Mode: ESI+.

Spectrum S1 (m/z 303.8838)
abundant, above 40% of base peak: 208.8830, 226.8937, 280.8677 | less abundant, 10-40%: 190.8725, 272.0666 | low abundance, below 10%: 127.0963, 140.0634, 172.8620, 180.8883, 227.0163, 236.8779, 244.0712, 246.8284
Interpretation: Likely inorganic or metal-containing ion. RT 7.6 min.

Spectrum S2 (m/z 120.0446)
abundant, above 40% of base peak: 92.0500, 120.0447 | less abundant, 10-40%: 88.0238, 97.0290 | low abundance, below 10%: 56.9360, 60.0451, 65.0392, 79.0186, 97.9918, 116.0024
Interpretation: [M+H-H2O]+ of C7H7NO2, probably 2-Aminobenzoic acid, Nc1ccccc1C(=O)O. RT 8.1 min.
Peaks:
- m/z 65.0392 C5H5+
- m/z 79.0186 C5H3O+
- m/z 92.0500 C6H6N+
- m/z 120.0447 precursor
Possible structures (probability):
- 0.71 2-Aminobenzoic acid, Nc1ccccc1C(=O)O as [M+H-H2O]+
- 0.08 4-aminobenzoic acid, Nc1ccc(C(=O)O)cc1 as [M+H-H2O]+
- 0.03 2-Hydroxybenzonitrile, N#Cc1ccccc1O as [M+H]+
- 0.18 none of these

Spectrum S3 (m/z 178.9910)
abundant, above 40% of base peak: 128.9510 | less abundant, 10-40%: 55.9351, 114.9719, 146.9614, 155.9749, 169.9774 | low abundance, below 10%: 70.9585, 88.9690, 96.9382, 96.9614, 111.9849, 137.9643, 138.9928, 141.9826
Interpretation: Likely inorganic or metal-containing ion. RT 7.9 min.

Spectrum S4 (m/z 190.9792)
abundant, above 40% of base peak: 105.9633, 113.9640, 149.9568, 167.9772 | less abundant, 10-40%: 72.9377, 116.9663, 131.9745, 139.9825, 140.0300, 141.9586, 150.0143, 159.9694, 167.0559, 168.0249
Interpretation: Likely inorganic or metal-containing ion. RT 8.1 min.

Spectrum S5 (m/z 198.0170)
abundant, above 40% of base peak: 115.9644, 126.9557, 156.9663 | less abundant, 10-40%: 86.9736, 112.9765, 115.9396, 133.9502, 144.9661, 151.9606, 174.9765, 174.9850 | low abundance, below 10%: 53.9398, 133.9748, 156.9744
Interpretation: Likely inorganic or metal-containing ion. RT 8.2 min.

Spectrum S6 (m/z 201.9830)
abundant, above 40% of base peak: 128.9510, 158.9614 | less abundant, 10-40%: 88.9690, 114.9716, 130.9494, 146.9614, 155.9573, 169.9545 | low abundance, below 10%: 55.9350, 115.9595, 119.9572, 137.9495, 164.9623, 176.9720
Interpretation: Likely inorganic or metal-containing ion. RT 7.6 min.

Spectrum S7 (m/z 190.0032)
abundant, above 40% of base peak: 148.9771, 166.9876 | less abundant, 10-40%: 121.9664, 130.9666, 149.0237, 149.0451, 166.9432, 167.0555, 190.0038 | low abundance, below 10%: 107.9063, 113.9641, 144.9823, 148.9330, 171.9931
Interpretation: Likely inorganic or metal-containing ion. RT 7.6 min.

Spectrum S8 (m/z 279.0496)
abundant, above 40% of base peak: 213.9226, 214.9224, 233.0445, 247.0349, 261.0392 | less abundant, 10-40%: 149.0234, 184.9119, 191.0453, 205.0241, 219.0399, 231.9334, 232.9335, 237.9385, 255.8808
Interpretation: Likely formula C13H10O7 ([M+H]+, ion C13H11O7+). Some main peaks are unassigned, so the spectrum may be mixed. RT 7.7 min.

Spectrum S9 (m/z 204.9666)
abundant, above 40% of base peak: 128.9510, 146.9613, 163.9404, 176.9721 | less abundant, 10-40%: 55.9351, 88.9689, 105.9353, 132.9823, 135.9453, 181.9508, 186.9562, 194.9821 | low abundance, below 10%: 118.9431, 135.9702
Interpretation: Likely inorganic or metal-containing ion. RT 7.6 min.

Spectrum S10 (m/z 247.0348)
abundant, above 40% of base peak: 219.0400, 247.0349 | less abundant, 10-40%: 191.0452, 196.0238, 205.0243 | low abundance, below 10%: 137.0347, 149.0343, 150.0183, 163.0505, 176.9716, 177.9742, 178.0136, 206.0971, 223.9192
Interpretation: Likely metal adduct ion. RT 7.7 min.

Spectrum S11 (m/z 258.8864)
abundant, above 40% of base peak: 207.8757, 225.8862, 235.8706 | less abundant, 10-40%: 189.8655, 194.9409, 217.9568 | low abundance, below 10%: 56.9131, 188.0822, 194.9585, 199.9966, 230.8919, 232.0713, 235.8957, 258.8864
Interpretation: Likely iron adduct ion: Fe2C4H5NO5+. RT 7.6 min.

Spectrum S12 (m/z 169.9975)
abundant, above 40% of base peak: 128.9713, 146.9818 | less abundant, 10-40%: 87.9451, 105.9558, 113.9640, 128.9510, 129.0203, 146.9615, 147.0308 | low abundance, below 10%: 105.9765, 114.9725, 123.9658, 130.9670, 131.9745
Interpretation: Likely inorganic or metal-containing ion. RT 7.5 min.

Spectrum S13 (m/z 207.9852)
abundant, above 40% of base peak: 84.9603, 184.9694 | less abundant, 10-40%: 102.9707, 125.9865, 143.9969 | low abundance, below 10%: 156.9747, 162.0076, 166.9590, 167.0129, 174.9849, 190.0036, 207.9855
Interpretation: Likely inorganic or metal-containing ion. RT 7.6 min.

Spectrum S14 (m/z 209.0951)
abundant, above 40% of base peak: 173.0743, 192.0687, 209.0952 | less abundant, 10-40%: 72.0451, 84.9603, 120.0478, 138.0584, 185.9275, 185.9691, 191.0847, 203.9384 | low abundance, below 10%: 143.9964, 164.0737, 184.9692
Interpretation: Losses from the precursor: NH3 to 192.0687, H2O to 191.0847, 2 H2O to 173.0743. Formula candidates: C7H17N2O3S+ (score 0.62, explains 34%). If right, neutral C7H16N2O3S, [M+H]+. If C7H17N2O3S+: main product ions: 192.0687 C7H14NO3S+, 191.0847 C7H15N2O2S+, 173.0743 C7H13N2OS+, 164.0737 C6H14NO2S+, 138.0584 C4H12NO2S+, 120.0478 C4H10NOS+, 72.0451 C3H6NO+. RT 7.8 min.

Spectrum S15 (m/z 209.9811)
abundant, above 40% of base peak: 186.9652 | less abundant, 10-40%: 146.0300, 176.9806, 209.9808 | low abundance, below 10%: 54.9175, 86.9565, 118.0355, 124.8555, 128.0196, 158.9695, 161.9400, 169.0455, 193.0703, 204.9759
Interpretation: Likely inorganic or metal-containing ion. RT 8.2 min.

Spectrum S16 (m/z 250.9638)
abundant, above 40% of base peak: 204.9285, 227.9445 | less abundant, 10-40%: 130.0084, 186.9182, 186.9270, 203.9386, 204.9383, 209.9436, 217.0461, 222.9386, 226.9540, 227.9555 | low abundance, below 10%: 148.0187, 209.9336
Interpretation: Likely inorganic or metal-containing ion. RT 7.7 min.

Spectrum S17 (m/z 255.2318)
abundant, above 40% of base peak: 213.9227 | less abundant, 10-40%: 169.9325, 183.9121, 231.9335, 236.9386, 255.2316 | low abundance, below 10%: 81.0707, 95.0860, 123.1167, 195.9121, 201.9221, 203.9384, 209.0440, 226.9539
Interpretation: Ion formula probably C16H31O2+. The call may need more than this one scan. Some main peaks are unassigned, so the spectrum may be mixed. RT 7.5 min.

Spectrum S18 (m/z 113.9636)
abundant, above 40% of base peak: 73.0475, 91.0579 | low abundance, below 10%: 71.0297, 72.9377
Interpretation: Likely iron adduct ion: FeC2H4NO+. This scan alone may not settle the call. RT 7.7 min.

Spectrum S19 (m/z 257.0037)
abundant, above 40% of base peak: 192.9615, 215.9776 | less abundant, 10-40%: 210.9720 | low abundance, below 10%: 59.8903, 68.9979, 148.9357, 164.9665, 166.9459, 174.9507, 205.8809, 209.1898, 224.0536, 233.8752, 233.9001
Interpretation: Likely inorganic or metal-containing ion. RT 7.9 min.

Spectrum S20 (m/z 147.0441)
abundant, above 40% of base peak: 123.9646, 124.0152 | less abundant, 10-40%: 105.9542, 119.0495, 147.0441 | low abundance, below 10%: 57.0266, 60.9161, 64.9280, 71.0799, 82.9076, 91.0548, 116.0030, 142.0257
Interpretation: Ion formula C9H7O2+; adduct and structure open. Some main peaks are unassigned, so the spectrum may be mixed. RT 8.3 min.

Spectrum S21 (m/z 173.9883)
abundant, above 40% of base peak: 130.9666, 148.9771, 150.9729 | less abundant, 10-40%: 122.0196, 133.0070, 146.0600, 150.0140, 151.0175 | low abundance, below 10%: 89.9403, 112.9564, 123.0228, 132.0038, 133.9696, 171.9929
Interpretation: Likely inorganic or metal-containing ion. RT 7.5 min.

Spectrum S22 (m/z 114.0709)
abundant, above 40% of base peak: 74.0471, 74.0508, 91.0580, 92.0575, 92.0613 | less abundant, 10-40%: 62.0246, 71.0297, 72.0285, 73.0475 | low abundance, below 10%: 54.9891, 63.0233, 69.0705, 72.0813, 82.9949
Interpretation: No annotation. RT 8.0 min.

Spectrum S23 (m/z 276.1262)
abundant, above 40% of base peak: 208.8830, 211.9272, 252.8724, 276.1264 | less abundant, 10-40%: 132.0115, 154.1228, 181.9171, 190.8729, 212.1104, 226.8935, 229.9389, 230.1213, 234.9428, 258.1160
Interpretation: Ion formula C12H22NO4S+; adduct and structure open. This scan alone may not settle the call. Some main peaks are unassigned, so the spectrum may be mixed. RT 8.2 min.

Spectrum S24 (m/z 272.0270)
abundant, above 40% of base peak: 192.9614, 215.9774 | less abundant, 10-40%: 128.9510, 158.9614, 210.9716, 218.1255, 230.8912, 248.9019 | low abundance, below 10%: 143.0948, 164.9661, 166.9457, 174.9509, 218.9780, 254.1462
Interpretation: Likely inorganic or metal-containing ion. RT 7.8 min.

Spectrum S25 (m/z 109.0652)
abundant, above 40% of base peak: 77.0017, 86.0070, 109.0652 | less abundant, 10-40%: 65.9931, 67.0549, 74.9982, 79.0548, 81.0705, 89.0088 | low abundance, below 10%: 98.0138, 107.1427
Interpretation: Likely formula C7H8O ([M+H]+, ion C7H9O+). Some main peaks are unassigned, so the spectrum may be mixed. RT 7.7 min.

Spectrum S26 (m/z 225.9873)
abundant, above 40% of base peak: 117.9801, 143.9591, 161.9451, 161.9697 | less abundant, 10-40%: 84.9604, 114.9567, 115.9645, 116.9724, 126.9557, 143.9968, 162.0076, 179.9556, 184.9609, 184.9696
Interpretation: Likely inorganic or metal-containing ion. RT 7.8 min.

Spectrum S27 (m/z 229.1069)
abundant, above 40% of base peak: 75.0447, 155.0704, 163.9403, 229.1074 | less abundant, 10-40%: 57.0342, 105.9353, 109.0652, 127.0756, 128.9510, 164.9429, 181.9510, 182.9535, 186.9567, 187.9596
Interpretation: Ion formula probably C11H17O5+. RT 8.2 min.

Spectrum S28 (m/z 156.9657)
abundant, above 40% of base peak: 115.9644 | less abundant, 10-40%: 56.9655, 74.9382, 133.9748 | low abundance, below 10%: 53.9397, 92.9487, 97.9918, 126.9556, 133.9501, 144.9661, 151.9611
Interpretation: Likely inorganic or metal-containing ion. RT 7.5 min.

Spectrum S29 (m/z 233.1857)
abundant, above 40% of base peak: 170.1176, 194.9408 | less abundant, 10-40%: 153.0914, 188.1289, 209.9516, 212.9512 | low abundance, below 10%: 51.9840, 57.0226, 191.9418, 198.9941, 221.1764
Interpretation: Ion formula probably C11H25N2O3+. The call may need more than this one scan. RT 8.1 min.
Peaks:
- m/z 170.1176 C9H16NO2+
- m/z 188.1289 C9H18NO3+
Possible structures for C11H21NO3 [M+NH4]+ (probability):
- 0.06 CN(C)C(=O)CCCCCCCC(=O)O (in silico)
- 0.04 ethyl 9-amino-9-oxononanoate, CCOC(=O)CCCCCCCC(N)=O
- 0.90 none of these

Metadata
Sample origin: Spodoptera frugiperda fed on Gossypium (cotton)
Instrument: Q Exactive
Preparation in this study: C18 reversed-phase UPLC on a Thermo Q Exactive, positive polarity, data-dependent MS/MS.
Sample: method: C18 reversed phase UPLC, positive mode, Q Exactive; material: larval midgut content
Title: Massive Cotton pos gutcontent faeces
